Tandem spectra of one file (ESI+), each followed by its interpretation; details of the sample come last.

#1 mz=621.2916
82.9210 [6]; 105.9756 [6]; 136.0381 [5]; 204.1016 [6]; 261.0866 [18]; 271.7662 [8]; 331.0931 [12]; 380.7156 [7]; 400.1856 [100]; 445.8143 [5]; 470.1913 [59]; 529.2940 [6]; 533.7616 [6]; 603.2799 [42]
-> Formula candidates: C34H42FN4O4S+ (75% of fragment height); C33H41N4O8+ (67% of fragment height). The first would be C34H41FN4O4S as [M+H]+. Assuming C34H42FN4O4S+: fragment formulas: 603.2799 C34H40FN4O3S+, 204.1016 C12H14NO2+. Precursor loses H2O to 603.2799. RT = 7.1 min

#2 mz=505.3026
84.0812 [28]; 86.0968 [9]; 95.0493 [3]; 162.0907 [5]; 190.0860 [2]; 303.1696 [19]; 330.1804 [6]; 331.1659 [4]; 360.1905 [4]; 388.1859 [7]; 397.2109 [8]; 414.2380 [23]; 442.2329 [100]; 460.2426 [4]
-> Formula candidates: C26H41N4O6+ (97% of fragment height). Precursor loses C3H9NO2 to 414.2380. Low-mass fragments fit 86.0968 C5H12N+, 84.0812 C5H10N+. RT = 7.3 min

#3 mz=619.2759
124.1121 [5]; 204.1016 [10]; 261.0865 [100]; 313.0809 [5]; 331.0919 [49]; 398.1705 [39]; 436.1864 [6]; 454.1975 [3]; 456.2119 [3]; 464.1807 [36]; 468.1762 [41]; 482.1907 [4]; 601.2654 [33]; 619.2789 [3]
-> Formula candidates: C31H38F3N4O6+ (85% of fragment height); C33H39N4O8+ (85% of fragment height). The first would be C31H37F3N4O6 as [M+H]+. Assuming C31H38F3N4O6+: main product ions: 601.2654 C31H36F3N4O5+, 261.0865 C13H13N2O4+, 204.1016 C12H14NO2+, 124.1121 C8H14N+. Precursor loses H2O to 601.2654. RT = 7.1 min

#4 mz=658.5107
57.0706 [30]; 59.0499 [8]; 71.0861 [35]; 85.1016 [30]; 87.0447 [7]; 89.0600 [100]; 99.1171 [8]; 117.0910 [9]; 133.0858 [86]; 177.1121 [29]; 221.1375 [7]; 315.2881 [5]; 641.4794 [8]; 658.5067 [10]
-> Tentatively C13-Alcohol-10-ethoxylate, CCCCCCCCCCCCCOCCOCCOCCOCCOCCOCCOCCOCCOCCOCCO or a related isomer (C33H68O11, [M+NH4]+). Estimated probability 0.52. RT = 7.7 min.
Ranked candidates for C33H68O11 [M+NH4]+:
C13-Alcohol-10-ethoxylate, CCCCCCCCCCCCCOCCOCCOCCOCCOCCOCCOCCOCCOCCOCCO: 0.38
CC(C)CCCCCCCCCCOCCOCCOCCOCCOCCOCCOCCOCCOCCOCCO: 0.04
other: 0.58
Peak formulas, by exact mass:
57.0706 C4H9+
59.0499 C3H7O+
71.0861 C5H11+
85.1016 C6H13+
87.0447 C4H7O2+
89.0600 C4H9O2+
99.1171 C7H15+
117.0910 C6H13O2+
133.0858 C6H13O3+
177.1121 C8H17O4+
221.1375 C10H21O5+
315.2881 C19H39O3+
658.5067 C33H72NO11+ (precursor)

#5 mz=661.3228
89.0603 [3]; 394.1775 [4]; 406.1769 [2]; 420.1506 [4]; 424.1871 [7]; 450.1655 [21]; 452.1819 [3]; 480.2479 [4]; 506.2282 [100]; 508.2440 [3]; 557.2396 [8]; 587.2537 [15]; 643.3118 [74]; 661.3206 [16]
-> Likely formula C36H44N4O8 ([M+H]+, ion C36H45N4O8+). Estimated probability 0.79. RT = 7.6 min.
Ranked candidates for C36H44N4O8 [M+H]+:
coproporphyrinogen III, Cc1c2[nH]c(c1CCC(=O)O)Cc1[nH]c(c(CCC(=O)O)c1C)Cc1[nH]c(c(CCC(=O)O)c1C)Cc1[nH]c(c(C)c1CCC(=O)O)C2: 0.38
Coproporphyrinogen I, Cc1c2[nH]c(c1CCC(=O)O)Cc1[nH]c(c(CCC(=O)O)c1C)Cc1[nH]c(c(CCC(=O)O)c1C)Cc1[nH]c(c(CCC(=O)O)c1C)C2: 0.15
Cc1c2[nH]c(c1CCC(=O)O)Cc1[nH]c(c(CCC(=O)O)c1C)Cc1[nH]c(c(C)c1CCC(=O)O)Cc1[nH]c(c(C)c1CCC(=O)O)C2: 0.04
Cc1c2[nH]c(c1CCC(=O)O)Cc1[nH]c(c(C)c1CCC(=O)O)Cc1[nH]c(c(CCC(=O)O)c1C)Cc1[nH]c(c(C)c1CCC(=O)O)C2: 0.04
other: 0.39
Peak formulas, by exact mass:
394.1775 C22H24N3O4+
424.1871 C23H26N3O5+
450.1655 C24H24N3O6+
480.2479 C27H34N3O5+
506.2282 C28H32N3O6+
557.2396 C31H33N4O6+
587.2537 C32H35N4O7+
643.3118 C36H43N4O7+
661.3206 C36H45N4O8+ (precursor)

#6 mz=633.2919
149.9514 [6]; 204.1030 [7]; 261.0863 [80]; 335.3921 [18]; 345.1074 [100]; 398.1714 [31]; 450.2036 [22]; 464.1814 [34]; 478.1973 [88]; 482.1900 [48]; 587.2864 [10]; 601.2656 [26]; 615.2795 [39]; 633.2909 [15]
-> Tentative composition C34H41N4O8+. Estimated probability 0.51. RT = 6.8 min.
Peak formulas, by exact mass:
204.1030 C12H14NO2+
261.0863 C13H13N2O4+
345.1074 C17H17N2O6+
398.1714 C21H24N3O5+
450.2036 C25H28N3O5+
464.1814 C25H26N3O6+
478.1973 C26H28N3O6+
587.2864 C33H39N4O6+
601.2656 C33H37N4O7+
615.2795 C34H39N4O7+
633.2909 C34H41N4O8+ (precursor)

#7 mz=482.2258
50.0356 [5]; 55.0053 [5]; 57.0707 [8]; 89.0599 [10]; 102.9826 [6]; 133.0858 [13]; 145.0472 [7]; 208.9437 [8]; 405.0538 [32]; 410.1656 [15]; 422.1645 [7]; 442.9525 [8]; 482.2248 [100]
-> Composition C24H33N3NaO6+; not identified further. Another ion of the same compound would help confirm this. RT = 7.4 min

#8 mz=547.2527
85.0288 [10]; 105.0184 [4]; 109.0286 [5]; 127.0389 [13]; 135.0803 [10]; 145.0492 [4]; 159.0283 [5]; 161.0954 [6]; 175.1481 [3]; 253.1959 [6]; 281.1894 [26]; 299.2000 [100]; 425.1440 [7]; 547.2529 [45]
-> Tentative composition C29H39O10+. Estimated probability 0.65. RT = 6.6 min.
Peak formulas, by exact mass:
85.0288 C4H5O2+
109.0286 C6H5O2+
127.0389 C6H7O3+
135.0803 C9H11O+
159.0283 C6H7O5+
161.0954 C11H13O+
253.1959 C19H25+
281.1894 C20H25O+
299.2000 C20H27O2+
425.1440 C20H25O10+
547.2529 C29H39O10+ (precursor)

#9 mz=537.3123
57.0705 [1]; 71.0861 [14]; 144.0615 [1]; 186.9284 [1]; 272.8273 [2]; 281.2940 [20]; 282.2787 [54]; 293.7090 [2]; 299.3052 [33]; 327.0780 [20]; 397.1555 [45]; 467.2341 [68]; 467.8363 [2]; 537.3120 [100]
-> Tentative composition C33H46O4P+. Estimated probability 0.51. RT = 8.4 min.
Ranked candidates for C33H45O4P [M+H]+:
tris[4-(2-methylbutan-2-yl)phenyl] phosphate, CCC(C)(C)c1ccc(OP(=O)(Oc2ccc(C(C)(C)CC)cc2)Oc2ccc(C(C)(C)CC)cc2)cc1: 0.33
other: 0.67
Peak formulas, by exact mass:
71.0861 C5H11+
327.0780 C18H16O4P+
397.1555 C23H26O4P+
467.2341 C28H36O4P+
537.3120 C33H46O4P+ (precursor)

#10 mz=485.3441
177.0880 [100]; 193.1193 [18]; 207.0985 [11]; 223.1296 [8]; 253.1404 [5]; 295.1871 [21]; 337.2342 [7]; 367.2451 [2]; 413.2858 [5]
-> Formula candidates: C25H50NaO7+ (100% of fragment height). RT = 8.2 min

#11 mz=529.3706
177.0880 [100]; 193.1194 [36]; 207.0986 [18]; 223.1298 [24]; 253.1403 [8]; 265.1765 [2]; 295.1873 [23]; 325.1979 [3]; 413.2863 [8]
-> Formula candidates: C27H54NaO8+ (95% of fragment height). RT = 8.0 min

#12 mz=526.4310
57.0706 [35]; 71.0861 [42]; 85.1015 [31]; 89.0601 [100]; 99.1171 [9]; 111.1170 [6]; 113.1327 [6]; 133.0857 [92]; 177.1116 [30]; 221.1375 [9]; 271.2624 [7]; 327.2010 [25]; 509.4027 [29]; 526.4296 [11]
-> Tentatively CCCCCCCCCCCCCOCCOCCOCCOCCOCCOCCOCCO or a related isomer (C27H56O8, [M+NH4]+). Estimated probability 0.68. RT = 7.9 min.
Ranked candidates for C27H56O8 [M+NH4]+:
CCCCCCCCCCCCCOCCOCCOCCOCCOCCOCCOCCO: 0.68
CC(C)CCCCCCCCCCOCCOCCOCCOCCOCCOCCOCCO: 0.04
other: 0.28
Peak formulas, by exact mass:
57.0706 C4H9+
71.0861 C5H11+
85.1015 C6H13+
99.1171 C7H15+
111.1170 C8H15+
113.1327 C8H17+
271.2624 C17H35O2+
327.2010 C14H31O8+
509.4027 C27H57O8+
526.4296 C27H60NO8+ (precursor)

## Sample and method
Species: Selaginella kraussiana
MS platform: Orbitrap Fusion
Study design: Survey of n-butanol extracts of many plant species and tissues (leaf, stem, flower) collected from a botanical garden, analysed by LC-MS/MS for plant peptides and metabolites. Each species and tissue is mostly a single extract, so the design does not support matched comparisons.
Setting: botanical garden, adult live plants
Data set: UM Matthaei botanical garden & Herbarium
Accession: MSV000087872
